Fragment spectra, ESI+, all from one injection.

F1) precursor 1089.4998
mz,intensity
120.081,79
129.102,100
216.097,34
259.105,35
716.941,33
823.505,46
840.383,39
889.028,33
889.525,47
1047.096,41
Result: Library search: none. No confident formula. Small ions: 120.081 C8H10N+. Possible markers: 120.081 (phenylalanine immonium). tR 394 s.

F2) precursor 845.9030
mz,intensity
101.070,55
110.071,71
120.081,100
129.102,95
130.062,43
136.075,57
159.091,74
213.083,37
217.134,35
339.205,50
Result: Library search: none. No confident formula. Small ions: 120.081 C8H10N+, 101.070 C4H9N2O+. Possible markers: 120.081 (phenylalanine immonium). tR 379 s.

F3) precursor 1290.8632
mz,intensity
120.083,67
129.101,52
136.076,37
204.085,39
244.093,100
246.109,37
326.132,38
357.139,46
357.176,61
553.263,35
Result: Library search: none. No confident formula. Small ions: 136.076 C8H10NO+. Possible markers: 136.076 (tyrosine immonium). tR 421 s.

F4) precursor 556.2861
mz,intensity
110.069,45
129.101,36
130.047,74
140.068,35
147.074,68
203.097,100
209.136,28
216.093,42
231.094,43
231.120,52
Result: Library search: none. No confident formula. tR 215 s.

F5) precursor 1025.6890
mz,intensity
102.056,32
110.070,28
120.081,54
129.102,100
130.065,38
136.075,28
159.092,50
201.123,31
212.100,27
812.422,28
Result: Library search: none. No confident formula. Small ions: 130.065 C9H8N+, 120.081 C8H10N+. Possible markers: 130.065 (indole methylene), 120.081 (phenylalanine immonium). tR 402 s.

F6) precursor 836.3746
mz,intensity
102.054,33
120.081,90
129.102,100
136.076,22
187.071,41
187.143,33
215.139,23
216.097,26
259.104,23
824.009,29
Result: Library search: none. No confident formula. Small ions: 136.076 C8H10NO+, 120.081 C8H10N+, 102.054 C4H8NO2+. Possible markers: 136.076 (tyrosine immonium), 120.081 (phenylalanine immonium). tR 397 s.

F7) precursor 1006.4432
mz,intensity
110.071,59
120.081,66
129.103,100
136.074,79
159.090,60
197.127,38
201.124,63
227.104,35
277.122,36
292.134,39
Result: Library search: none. No confident formula. Small ions: 129.103 C6H13N2O+, 120.081 C8H10N+. Possible markers: 120.081 (phenylalanine immonium). tR 391 s.

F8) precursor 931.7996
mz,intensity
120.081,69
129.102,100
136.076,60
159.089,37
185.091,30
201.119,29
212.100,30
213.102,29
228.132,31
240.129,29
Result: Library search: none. No confident formula. Small ions: 120.081 C8H10N+. Possible markers: 120.081 (phenylalanine immonium). tR 356 s.

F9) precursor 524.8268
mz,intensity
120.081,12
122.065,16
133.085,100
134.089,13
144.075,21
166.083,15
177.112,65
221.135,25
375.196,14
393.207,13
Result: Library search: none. No confident formula. Small ions: 144.075 C5H10N3O2+, 120.081 C8H10N+. tR 289 s.

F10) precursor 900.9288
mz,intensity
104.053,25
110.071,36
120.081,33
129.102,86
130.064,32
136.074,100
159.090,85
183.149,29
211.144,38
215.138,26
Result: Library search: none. No confident formula. Small ions: 120.081 C8H10N+. Possible markers: 120.081 (phenylalanine immonium). tR 439 s.

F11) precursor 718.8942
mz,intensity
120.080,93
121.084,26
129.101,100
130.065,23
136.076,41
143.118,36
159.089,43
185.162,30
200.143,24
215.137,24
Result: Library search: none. No confident formula. Small ions: 143.118 C7H15N2O+, 130.065 C9H8N+, 120.080 C8H10N+. Possible markers: 130.065 (indole methylene), 120.080 (phenylalanine immonium). tR 357 s.

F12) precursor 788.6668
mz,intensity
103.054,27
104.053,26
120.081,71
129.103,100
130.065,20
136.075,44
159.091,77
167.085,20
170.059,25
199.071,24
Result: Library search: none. No confident formula. Small ions: 130.065 C9H8N+, 129.103 C6H13N2O+, 120.081 C8H10N+, 103.054 C8H7+. Possible markers: 130.065 (indole methylene), 120.081 (phenylalanine immonium). tR 358 s.

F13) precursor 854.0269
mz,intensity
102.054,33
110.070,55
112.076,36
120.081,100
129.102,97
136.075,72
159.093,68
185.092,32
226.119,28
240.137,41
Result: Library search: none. No confident formula. Small ions: 120.081 C8H10N+, 112.076 C6H10NO+, 102.054 C4H8NO2+. Possible markers: 120.081 (phenylalanine immonium). tR 394 s.

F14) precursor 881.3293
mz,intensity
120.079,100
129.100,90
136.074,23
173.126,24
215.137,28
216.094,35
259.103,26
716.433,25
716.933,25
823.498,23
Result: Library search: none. No confident formula. tR 403 s.

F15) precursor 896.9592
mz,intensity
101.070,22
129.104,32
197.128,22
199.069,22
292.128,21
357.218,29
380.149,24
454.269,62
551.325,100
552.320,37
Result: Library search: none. No confident formula. Small ions: 101.070 C4H9N2O+. tR 256 s.

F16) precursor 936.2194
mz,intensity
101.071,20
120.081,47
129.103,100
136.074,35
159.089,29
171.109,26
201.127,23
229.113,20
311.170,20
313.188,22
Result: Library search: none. No confident formula. Small ions: 129.103 C6H13N2O+, 120.081 C8H10N+, 101.071 C4H9N2O+. Possible markers: 120.081 (phenylalanine immonium). tR 395 s.

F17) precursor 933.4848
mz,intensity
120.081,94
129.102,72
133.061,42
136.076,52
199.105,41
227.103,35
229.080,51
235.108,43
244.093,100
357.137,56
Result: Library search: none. No confident formula. Small ions: 136.076 C8H10NO+, 120.081 C8H10N+. Possible markers: 136.076 (tyrosine immonium), 120.081 (phenylalanine immonium). tR 420 s.

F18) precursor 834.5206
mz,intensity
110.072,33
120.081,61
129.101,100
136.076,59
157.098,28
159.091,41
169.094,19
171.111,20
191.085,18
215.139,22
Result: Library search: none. No confident formula. Small ions: 120.081 C8H10N+. Possible markers: 120.081 (phenylalanine immonium). tR 434 s.

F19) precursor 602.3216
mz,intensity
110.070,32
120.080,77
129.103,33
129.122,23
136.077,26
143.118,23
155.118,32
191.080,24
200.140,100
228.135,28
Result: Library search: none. No confident formula. Small ions: 129.103 C6H13N2O+, 120.080 C8H10N+. Possible markers: 120.080 (phenylalanine immonium). tR 273 s.

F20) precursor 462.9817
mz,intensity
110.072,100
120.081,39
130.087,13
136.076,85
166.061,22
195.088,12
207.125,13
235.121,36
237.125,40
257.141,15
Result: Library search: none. No confident formula. Small ions: 136.076 C8H10NO+, 130.087 C6H12NO2+, 120.081 C8H10N+. Possible markers: 136.076 (tyrosine immonium), 120.081 (phenylalanine immonium). tR 258 s.

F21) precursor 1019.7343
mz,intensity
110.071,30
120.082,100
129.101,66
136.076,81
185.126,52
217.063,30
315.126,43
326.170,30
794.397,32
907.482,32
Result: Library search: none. No confident formula. Small ions: 120.082 C8H10N+. Possible markers: 120.082 (phenylalanine immonium). tR 444 s.

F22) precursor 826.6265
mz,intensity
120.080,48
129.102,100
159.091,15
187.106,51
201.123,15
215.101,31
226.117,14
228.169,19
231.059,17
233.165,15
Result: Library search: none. No confident formula. Small ions: 120.080 C8H10N+. Possible markers: 120.080 (phenylalanine immonium). tR 392 s.

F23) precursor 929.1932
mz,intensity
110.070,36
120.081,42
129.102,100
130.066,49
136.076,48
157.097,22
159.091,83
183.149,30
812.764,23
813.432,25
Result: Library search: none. No confident formula. Small ions: 130.066 C9H8N+, 120.081 C8H10N+. Possible markers: 130.066 (indole methylene), 120.081 (phenylalanine immonium). tR 402 s.

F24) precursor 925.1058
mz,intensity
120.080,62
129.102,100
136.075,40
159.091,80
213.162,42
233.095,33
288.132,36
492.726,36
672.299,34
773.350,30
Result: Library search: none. No confident formula. tR 358 s.

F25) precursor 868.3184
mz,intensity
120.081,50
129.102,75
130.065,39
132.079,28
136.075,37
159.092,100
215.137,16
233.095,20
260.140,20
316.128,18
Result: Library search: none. No confident formula. Small ions: 130.065 C9H8N+, 120.081 C8H10N+. Possible markers: 130.065 (indole methylene), 120.081 (phenylalanine immonium). tR 361 s.

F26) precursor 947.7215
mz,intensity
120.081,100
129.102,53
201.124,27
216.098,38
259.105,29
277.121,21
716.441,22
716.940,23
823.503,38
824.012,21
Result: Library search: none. No confident formula. Small ions: 120.081 C8H10N+. Possible markers: 120.081 (phenylalanine immonium). tR 394 s.

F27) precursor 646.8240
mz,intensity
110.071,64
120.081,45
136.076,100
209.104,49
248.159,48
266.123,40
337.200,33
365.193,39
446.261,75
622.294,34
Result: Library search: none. No confident formula. Small ions: 120.081 C8H10N+. Possible markers: 120.081 (phenylalanine immonium). tR 329 s.

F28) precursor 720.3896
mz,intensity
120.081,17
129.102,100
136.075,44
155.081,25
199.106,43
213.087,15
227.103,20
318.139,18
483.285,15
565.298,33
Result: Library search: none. No confident formula. Small ions: 120.081 C8H10N+. Possible markers: 120.081 (phenylalanine immonium). tR 299 s.

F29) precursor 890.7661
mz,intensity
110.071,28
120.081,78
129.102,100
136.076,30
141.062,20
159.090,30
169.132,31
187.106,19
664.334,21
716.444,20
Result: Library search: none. No confident formula. Small ions: 120.081 C8H10N+. Possible markers: 120.081 (phenylalanine immonium). tR 412 s.

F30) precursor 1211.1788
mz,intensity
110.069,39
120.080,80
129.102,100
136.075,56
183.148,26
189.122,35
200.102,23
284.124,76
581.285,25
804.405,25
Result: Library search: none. No confident formula. Small ions: 120.080 C8H10N+. Possible markers: 120.080 (phenylalanine immonium). tR 397 s.

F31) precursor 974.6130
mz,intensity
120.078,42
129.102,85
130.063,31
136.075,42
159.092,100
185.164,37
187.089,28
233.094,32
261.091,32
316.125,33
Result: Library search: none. No confident formula. tR 363 s.

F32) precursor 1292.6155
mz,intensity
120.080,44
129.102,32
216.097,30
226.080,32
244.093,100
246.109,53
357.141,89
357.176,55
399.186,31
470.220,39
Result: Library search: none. No confident formula. tR 421 s.

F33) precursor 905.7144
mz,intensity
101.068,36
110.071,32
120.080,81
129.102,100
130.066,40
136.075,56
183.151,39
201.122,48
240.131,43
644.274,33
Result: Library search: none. No confident formula. Small ions: 130.066 C9H8N+, 120.080 C8H10N+. Possible markers: 130.066 (indole methylene), 120.080 (phenylalanine immonium). tR 455 s.

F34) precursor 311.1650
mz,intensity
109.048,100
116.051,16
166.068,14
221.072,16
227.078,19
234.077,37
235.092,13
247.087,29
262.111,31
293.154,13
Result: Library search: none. No confident formula. Mass differences fit H2O to 293.154. Small ions: 109.048 C3H9O4+. tR 316 s.

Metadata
Species: Homo sapiens
Mass spectrometer: maXis
Method: aqueous extract, maXis
Material: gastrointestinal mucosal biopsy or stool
Title: Human dataset
